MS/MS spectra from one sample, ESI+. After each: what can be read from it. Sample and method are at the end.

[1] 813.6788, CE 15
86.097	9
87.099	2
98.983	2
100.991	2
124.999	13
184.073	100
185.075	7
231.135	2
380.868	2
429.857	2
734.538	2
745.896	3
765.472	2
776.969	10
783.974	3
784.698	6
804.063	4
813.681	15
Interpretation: Lipid SM 42:2;O2 (C47H93N2O6P, [M+H]+); chains and positions are not fixed. This scan alone may not settle the call. The spectrum may be mixed. Retention 7.4 min.
Peak assignments: 86.097: C5H12N+; 184.073: C5H15NO4P+; 813.681: precursor

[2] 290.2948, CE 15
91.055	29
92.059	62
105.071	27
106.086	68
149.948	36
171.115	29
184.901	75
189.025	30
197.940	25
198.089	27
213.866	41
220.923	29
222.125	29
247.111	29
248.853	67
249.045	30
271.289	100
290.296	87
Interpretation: No confident formula. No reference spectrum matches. Retention 7.5 min.

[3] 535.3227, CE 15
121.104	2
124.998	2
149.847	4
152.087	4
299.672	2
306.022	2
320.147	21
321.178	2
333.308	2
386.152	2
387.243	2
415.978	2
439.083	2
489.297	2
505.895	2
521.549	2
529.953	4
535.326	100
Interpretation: Likely multiply charged ion. This ion alone may not settle the call. Retention 7.5 min.

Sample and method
Acquired on: Waters SYNAPT G2-S
